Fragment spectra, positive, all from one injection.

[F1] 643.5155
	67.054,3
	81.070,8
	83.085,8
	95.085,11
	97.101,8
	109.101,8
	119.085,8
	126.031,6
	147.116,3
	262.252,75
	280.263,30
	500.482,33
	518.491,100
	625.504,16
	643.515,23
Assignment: Likely formula C36H71N2O5P ([M+H]+, ion C36H72N2O5P+). It comes off at 17.1 min.
Peaks:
- 81.070 C6H9+
- 83.085 C6H11+
- 95.085 C7H11+
- 97.101 C7H13+
- 109.101 C8H13+
- 119.085 C9H11+
- 126.031 C2H9NO3P+
- 262.252 C18H32N+
- 280.263 C18H34NO+
- 500.482 C34H62NO+
- 518.491 C34H64NO2+
- 625.504 C36H70N2O4P+
- 643.515 precursor
Structure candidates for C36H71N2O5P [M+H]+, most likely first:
- 0.57 CCCCCCCCCC=CCCC=CC(O)C(COP(=O)(O)CCN)NC(=O)CCCCCCCCCCCCCCC
- 0.43 something else

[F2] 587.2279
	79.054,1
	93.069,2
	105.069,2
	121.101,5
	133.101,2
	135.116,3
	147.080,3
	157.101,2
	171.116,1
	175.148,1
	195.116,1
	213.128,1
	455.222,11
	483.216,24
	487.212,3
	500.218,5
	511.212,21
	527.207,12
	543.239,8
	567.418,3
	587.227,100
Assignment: Tentative composition C35H31N4O5+. A better scan would help confirm this. It comes off at 17.1 min.
Peaks:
- 93.069 C7H9+
- 105.069 C8H9+
- 121.101 C9H13+
- 133.101 C10H13+
- 135.116 C10H15+
- 147.080 C10H11O+
- 157.101 C12H13+
- 171.116 C13H15+
- 175.148 C13H19+
- 195.116 C15H15+
- 213.128 C15H17O+
- 487.212 C31H27N4O2+
- 511.212 C33H27N4O2+
- 527.207 C33H27N4O3+
- 543.239 C34H31N4O3+
- 587.227 precursor
Structure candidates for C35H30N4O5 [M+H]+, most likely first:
- 0.27 C=CC1=C(C)c2cc3[nH]c(c(C=CC(=O)O)c3C)c3c4nc(cc5[nH]c(cc1n2)c(C)c5C=C)C(C)=C4C(=O)C3C(=O)OC
- 0.73 something else

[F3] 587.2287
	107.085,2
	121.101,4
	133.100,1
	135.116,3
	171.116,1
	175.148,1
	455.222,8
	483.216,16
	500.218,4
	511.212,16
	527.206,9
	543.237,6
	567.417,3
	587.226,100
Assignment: Tentative composition C35H31N4O5+. A better scan would help confirm this. It comes off at 17.1 min.
Peaks:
- 107.085 C8H11+
- 121.101 C9H13+
- 135.116 C10H15+
- 171.116 C13H15+
- 175.148 C13H19+
- 511.212 C33H27N4O2+
- 527.206 C33H27N4O3+
- 543.237 C34H31N4O3+
- 587.226 precursor
Structure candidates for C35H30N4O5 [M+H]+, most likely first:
- 0.27 C=CC1=C(C)c2cc3[nH]c(c(C=CC(=O)O)c3C)c3c4nc(cc5[nH]c(cc1n2)c(C)c5C=C)C(C)=C4C(=O)C3C(=O)OC
- 0.73 something else

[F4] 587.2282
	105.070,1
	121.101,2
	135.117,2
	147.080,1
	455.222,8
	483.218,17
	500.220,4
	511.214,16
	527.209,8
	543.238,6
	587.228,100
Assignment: Tentative composition C35H31N4O5+. A better scan would help confirm this. It comes off at 17.1 min.

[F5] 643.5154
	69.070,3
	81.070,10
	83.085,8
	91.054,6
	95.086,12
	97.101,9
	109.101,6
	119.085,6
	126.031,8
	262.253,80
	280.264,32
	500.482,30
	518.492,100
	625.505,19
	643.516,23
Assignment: Likely formula C36H71N2O5P ([M+H]+, ion C36H72N2O5P+). It comes off at 17.3 min.
Peaks:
- 81.070 C6H9+
- 83.085 C6H11+
- 91.054 C7H7+
- 95.086 C7H11+
- 97.101 C7H13+
- 109.101 C8H13+
- 119.085 C9H11+
- 126.031 C2H9NO3P+
- 262.253 C18H32N+
- 280.264 C18H34NO+
- 500.482 C34H62NO+
- 518.492 C34H64NO2+
- 625.505 C36H70N2O4P+
- 643.516 precursor
Structure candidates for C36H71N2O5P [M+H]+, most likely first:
- 0.57 CCCCCCCCCC=CCCC=CC(O)C(COP(=O)(O)CCN)NC(=O)CCCCCCCCCCCCCCC
- 0.43 something else

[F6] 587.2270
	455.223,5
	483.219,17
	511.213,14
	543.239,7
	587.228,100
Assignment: Tentative composition C25H40NaO14+. A better scan would help confirm this. It comes off at 17.3 min.
Peaks:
- 483.219 C22H36NaO10+
- 511.213 C23H36NaO11+
- 543.239 C24H40NaO12+
- 587.228 precursor

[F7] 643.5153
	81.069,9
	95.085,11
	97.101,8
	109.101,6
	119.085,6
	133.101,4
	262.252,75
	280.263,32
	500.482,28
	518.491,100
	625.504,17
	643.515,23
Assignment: Likely formula C36H71N2O5P ([M+H]+, ion C36H72N2O5P+). It comes off at 17.4 min.
Peaks:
- 81.069 C6H9+
- 95.085 C7H11+
- 97.101 C7H13+
- 109.101 C8H13+
- 119.085 C9H11+
- 133.101 C10H13+
- 262.252 C18H32N+
- 280.263 C18H34NO+
- 500.482 C34H62NO+
- 518.491 C34H64NO2+
- 625.504 C36H70N2O4P+
- 643.515 precursor
Structure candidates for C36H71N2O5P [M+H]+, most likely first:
- 0.57 CCCCCCCCCC=CCCC=CC(O)C(COP(=O)(O)CCN)NC(=O)CCCCCCCCCCCCCCC
- 0.43 something else

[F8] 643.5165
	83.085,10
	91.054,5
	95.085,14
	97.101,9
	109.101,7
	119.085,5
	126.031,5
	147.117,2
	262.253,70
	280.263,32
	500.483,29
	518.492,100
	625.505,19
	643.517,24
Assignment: Likely formula C36H71N2O5P ([M+H]+, ion C36H72N2O5P+). It comes off at 17.5 min.
Peaks:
- 83.085 C6H11+
- 91.054 C7H7+
- 95.085 C7H11+
- 97.101 C7H13+
- 109.101 C8H13+
- 119.085 C9H11+
- 126.031 C2H9NO3P+
- 262.253 C18H32N+
- 280.263 C18H34NO+
- 500.483 C34H62NO+
- 518.492 C34H64NO2+
- 625.505 C36H70N2O4P+
- 643.517 precursor
Structure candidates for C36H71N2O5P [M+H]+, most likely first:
- 0.57 CCCCCCCCCC=CCCC=CC(O)C(COP(=O)(O)CCN)NC(=O)CCCCCCCCCCCCCCC
- 0.43 something else

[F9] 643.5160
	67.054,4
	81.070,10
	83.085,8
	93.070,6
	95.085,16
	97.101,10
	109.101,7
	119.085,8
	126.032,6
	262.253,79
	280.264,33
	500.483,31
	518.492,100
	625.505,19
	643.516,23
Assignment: Likely formula C36H71N2O5P ([M+H]+, ion C36H72N2O5P+). It comes off at 17.6 min.
Peaks:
- 81.070 C6H9+
- 83.085 C6H11+
- 93.070 C7H9+
- 95.085 C7H11+
- 97.101 C7H13+
- 109.101 C8H13+
- 119.085 C9H11+
- 126.032 C2H9NO3P+
- 262.253 C18H32N+
- 280.264 C18H34NO+
- 500.483 C34H62NO+
- 518.492 C34H64NO2+
- 625.505 C36H70N2O4P+
- 643.516 precursor
Structure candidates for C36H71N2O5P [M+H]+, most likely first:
- 0.57 CCCCCCCCCC=CCCC=CC(O)C(COP(=O)(O)CCN)NC(=O)CCCCCCCCCCCCCCC
- 0.43 something else

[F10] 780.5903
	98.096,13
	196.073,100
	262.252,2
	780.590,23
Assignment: Tentative composition C45H83NO7P+. It comes off at 17.7 min.
Peaks:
- 98.096 C6H12N+
- 196.073 C6H15NO4P+
- 780.590 precursor

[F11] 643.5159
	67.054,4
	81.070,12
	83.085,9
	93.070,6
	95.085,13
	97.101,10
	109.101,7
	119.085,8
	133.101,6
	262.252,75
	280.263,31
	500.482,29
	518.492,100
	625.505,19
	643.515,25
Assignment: Likely formula C36H71N2O5P ([M+H]+, ion C36H72N2O5P+). It comes off at 17.8 min.
Peaks:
- 81.070 C6H9+
- 83.085 C6H11+
- 93.070 C7H9+
- 95.085 C7H11+
- 97.101 C7H13+
- 109.101 C8H13+
- 119.085 C9H11+
- 133.101 C10H13+
- 262.252 C18H32N+
- 280.263 C18H34NO+
- 500.482 C34H62NO+
- 518.492 C34H64NO2+
- 625.505 C36H70N2O4P+
- 643.515 precursor
Structure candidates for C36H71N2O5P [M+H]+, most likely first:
- 0.57 CCCCCCCCCC=CCCC=CC(O)C(COP(=O)(O)CCN)NC(=O)CCCCCCCCCCCCCCC
- 0.43 something else

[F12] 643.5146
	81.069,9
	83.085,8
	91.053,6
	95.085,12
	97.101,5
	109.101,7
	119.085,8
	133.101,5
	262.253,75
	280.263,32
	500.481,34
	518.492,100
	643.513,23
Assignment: Likely formula C36H71N2O5P ([M+H]+, ion C36H72N2O5P+). It comes off at 17.8 min.
Peaks:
- 81.069 C6H9+
- 83.085 C6H11+
- 91.053 C7H7+
- 95.085 C7H11+
- 97.101 C7H13+
- 109.101 C8H13+
- 119.085 C9H11+
- 133.101 C10H13+
- 262.253 C18H32N+
- 280.263 C18H34NO+
- 500.481 C34H62NO+
- 518.492 C34H64NO2+
- 643.513 precursor
Structure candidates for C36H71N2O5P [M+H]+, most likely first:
- 0.57 CCCCCCCCCC=CCCC=CC(O)C(COP(=O)(O)CCN)NC(=O)CCCCCCCCCCCCCCC
- 0.43 something else

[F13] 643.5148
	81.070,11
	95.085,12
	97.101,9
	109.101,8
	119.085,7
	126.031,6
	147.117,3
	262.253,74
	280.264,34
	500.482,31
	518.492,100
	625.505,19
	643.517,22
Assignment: Likely formula C36H71N2O5P ([M+H]+, ion C36H72N2O5P+). It comes off at 18.1 min.
Peaks:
- 81.070 C6H9+
- 95.085 C7H11+
- 97.101 C7H13+
- 109.101 C8H13+
- 119.085 C9H11+
- 126.031 C2H9NO3P+
- 262.253 C18H32N+
- 280.264 C18H34NO+
- 500.482 C34H62NO+
- 518.492 C34H64NO2+
- 625.505 C36H70N2O4P+
- 643.517 precursor
Structure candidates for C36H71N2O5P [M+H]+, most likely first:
- 0.57 CCCCCCCCCC=CCCC=CC(O)C(COP(=O)(O)CCN)NC(=O)CCCCCCCCCCCCCCC
- 0.43 something else

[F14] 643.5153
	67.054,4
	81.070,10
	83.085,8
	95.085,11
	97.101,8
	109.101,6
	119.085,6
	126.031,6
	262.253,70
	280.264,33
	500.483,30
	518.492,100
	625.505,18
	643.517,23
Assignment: Likely formula C36H71N2O5P ([M+H]+, ion C36H72N2O5P+). It comes off at 18.1 min.
Peaks:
- 81.070 C6H9+
- 83.085 C6H11+
- 95.085 C7H11+
- 97.101 C7H13+
- 109.101 C8H13+
- 119.085 C9H11+
- 126.031 C2H9NO3P+
- 262.253 C18H32N+
- 280.264 C18H34NO+
- 500.483 C34H62NO+
- 518.492 C34H64NO2+
- 625.505 C36H70N2O4P+
- 643.517 precursor
Structure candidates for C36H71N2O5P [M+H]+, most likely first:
- 0.57 CCCCCCCCCC=CCCC=CC(O)C(COP(=O)(O)CCN)NC(=O)CCCCCCCCCCCCCCC
- 0.43 something else

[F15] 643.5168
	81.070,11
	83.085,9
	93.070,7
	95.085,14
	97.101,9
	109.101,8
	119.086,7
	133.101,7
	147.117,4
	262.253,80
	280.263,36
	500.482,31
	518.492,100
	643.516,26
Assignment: Likely formula C36H71N2O5P ([M+H]+, ion C36H72N2O5P+). It comes off at 18.3 min.
Peaks:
- 81.070 C6H9+
- 83.085 C6H11+
- 93.070 C7H9+
- 95.085 C7H11+
- 97.101 C7H13+
- 109.101 C8H13+
- 119.086 C9H11+
- 133.101 C10H13+
- 262.253 C18H32N+
- 280.263 C18H34NO+
- 500.482 C34H62NO+
- 518.492 C34H64NO2+
- 643.516 precursor
Structure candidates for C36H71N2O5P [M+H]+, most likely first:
- 0.57 CCCCCCCCCC=CCCC=CC(O)C(COP(=O)(O)CCN)NC(=O)CCCCCCCCCCCCCCC
- 0.43 something else

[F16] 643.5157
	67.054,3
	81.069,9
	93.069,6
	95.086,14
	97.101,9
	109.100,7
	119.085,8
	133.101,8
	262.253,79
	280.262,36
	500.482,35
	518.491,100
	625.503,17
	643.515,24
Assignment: Likely formula C36H71N2O5P ([M+H]+, ion C36H72N2O5P+). It comes off at 18.3 min.
Peaks:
- 81.069 C6H9+
- 93.069 C7H9+
- 95.086 C7H11+
- 97.101 C7H13+
- 109.100 C8H13+
- 119.085 C9H11+
- 133.101 C10H13+
- 262.253 C18H32N+
- 280.262 C18H34NO+
- 500.482 C34H62NO+
- 518.491 C34H64NO2+
- 643.515 precursor
Structure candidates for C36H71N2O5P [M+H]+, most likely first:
- 0.57 CCCCCCCCCC=CCCC=CC(O)C(COP(=O)(O)CCN)NC(=O)CCCCCCCCCCCCCCC
- 0.43 something else

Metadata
Organism or sample type: Orbicella faveolata
Acquired on: impact II
Preparation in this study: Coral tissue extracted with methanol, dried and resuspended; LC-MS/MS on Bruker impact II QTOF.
Material: coral tissue extract
Treatment: amoxicillin and epoxy
Time: Fall
Health: healthy (SCTLD absent)
Setting: ECA
Dataset: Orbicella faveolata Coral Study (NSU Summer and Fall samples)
